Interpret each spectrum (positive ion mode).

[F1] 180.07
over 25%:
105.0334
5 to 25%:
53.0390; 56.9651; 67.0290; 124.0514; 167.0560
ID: No confident match or formula. It comes off at 7.6 min.

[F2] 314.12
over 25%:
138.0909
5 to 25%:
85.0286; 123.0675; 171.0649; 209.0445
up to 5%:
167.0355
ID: Low-mass fragments fit 138.0909 C8H12NO+, 85.0286 C4H5O2+. It comes off at 7.7 min.

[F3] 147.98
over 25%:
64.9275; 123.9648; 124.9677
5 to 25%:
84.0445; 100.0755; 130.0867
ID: Reads as inorganic or metal-containing ion. This scan alone may not settle the call. It comes off at 7.7 min.

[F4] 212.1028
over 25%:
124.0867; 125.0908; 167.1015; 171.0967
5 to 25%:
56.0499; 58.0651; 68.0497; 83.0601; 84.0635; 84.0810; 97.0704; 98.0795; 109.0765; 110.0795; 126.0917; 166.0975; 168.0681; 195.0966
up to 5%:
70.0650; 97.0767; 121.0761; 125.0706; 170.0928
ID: Low-mass fragments fit 166.0975 C8H12N3O+, 124.0867 C6H10N3+, 109.0765 C6H9N2+, 84.0810 C5H10N+, 83.0601 C4H7N2+, 68.0497 C4H6N+, 58.0651 C3H8N+, 56.0499 C3H6N+. It comes off at 7.7 min.

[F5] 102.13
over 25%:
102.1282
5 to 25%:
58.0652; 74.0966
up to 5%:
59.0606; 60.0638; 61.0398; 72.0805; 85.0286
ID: No confident match or formula. It comes off at 7.7 min.

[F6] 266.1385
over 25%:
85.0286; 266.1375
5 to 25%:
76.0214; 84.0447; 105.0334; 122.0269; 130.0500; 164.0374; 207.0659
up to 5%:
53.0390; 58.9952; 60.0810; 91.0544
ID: Low-mass fragments fit 130.0500 C5H8NO3+, 85.0286 C4H5O2+, 84.0447 C4H6NO+. Possible markers: 85.0286 (the acylcarnitine marker). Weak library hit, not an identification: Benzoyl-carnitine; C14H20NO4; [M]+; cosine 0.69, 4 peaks. It comes off at 7.7 min.

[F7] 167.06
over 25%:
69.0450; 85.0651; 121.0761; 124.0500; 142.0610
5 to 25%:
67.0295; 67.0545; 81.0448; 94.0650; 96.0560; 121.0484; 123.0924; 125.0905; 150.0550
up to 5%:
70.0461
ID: Low-mass fragments fit 85.0651 C5H9O+, 67.0295 C3H3N2+. It comes off at 7.7 min.

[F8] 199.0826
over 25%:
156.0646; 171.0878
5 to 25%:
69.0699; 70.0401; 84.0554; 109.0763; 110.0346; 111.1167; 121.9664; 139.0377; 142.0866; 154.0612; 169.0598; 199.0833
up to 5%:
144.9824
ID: Low-mass fragments fit 171.0878 C6H11N4O2+, 154.0612 C6H8N3O2+, 142.0866 C7H12NO2+, 110.0346 C4H4N3O+, 109.0763 C6H9N2+, 84.0554 C3H6N3+, 70.0401 C2H4N3+, 69.0699 C5H9+. It comes off at 7.7 min.

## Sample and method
Sample origin: Homo sapiens
Mass spectrometer: Q Exactive
Study design: Spot urine samples from patients in a resistant hypertension study were profiled by LC-MS/MS to validate screening for antihypertensive drugs and to annotate endogenous molecular families. The samples are observational with no intervention group; a pooled sample is also included.
Sample metadata: extract: chloroform/methanol/water (1:3:1); material: urine; smoking: ExSmoker; method: pHILIC, Q Exactive, positive mode MS/MS; clinical group: resistant hypertension patients
Title: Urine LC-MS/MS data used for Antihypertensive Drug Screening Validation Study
